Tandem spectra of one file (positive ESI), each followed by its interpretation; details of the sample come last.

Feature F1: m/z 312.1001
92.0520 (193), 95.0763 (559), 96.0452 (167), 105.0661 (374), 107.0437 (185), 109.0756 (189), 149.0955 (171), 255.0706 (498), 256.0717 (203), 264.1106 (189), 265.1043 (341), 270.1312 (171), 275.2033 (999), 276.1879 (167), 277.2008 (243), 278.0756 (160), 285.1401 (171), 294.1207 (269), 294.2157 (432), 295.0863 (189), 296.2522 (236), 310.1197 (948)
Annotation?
By mass alone: 109.0756 C6H9N2+, 96.0452 C5H6NO+. No formula scored well. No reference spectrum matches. Retention 800 s.

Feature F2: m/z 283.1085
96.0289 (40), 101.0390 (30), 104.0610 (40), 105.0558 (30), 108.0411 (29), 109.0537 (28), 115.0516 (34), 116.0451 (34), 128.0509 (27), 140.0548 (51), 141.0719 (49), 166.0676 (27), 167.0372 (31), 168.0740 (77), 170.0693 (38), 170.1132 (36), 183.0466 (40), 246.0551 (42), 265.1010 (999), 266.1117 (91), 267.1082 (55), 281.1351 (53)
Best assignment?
Candidate ion formulas, none certain: C14H20O4P+ (35% of fragment height). Top candidate: [M+H]+ of C14H19O4P. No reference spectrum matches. Retention 802 s.

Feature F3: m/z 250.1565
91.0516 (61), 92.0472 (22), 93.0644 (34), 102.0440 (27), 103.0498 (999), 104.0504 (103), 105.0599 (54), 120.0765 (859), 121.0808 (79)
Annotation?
By mass alone: 103.0498 C3H7N2O2+. Candidate ion formulas, none certain: C13H20N3O2+ (60% of fragment height). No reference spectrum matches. Retention 805 s.

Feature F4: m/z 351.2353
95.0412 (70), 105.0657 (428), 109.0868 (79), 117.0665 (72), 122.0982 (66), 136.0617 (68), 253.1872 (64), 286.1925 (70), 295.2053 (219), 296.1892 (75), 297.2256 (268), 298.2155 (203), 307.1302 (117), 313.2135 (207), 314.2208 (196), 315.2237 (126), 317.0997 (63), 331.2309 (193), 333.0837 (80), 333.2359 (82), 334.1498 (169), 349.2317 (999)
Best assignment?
Precursor loses HF to 331.2309. By mass alone: 105.0657 C3H9N2O2+. No formula scored well. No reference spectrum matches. Retention 806 s.

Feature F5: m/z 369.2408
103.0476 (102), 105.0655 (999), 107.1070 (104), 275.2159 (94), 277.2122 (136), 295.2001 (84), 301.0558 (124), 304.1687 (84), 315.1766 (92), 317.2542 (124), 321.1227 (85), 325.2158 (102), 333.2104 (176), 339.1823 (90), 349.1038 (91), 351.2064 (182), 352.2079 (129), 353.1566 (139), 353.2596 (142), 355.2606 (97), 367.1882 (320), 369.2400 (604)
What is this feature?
Composition C24H33O3+; not identified further. May be an in-source fragment. Some main peaks are unassigned, so the spectrum may be mixed. Retention 811 s.

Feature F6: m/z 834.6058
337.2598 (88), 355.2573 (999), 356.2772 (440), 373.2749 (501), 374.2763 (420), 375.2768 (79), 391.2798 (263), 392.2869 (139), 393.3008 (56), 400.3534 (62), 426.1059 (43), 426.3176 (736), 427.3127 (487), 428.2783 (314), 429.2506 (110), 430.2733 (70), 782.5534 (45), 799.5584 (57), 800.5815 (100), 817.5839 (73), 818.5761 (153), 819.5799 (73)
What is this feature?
Tentative composition C48H84NO10+. Some main peaks are unassigned, so the spectrum may be mixed. Retention 818 s.

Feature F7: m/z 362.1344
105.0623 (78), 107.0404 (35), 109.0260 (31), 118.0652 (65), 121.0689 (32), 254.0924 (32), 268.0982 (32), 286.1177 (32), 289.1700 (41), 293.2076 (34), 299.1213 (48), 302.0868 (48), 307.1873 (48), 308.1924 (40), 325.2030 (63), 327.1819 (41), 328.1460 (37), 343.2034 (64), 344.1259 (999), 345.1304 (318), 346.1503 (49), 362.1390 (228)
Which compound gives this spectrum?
Precursor loses H2O to 344.1259. Candidate ion formulas, none certain: C17H20N3O6+ (44% of fragment height); C20H25ClNOS+ (52% of fragment height). Top candidate: [M+H]+ of C17H19N3O6. Assuming C17H20N3O6+: peaks explained: 344.1259 C17H18N3O5+, 118.0652 C8H8N+. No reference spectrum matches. Retention 826 s.

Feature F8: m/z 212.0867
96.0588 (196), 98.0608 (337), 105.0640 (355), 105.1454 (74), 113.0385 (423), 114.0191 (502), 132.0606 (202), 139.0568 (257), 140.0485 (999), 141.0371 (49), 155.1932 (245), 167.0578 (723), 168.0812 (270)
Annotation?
By mass alone: 98.0608 C5H8NO+. No formula scored well. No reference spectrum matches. Retention 828 s.

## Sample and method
Species: Niallia circulans
Mass spectrometer: micrOTOF-Q II
Preparation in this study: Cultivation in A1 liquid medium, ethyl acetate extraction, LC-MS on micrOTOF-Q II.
Run details: material: culture extract; medium: A1 liquid medium; extract: ethyl acetate
Title: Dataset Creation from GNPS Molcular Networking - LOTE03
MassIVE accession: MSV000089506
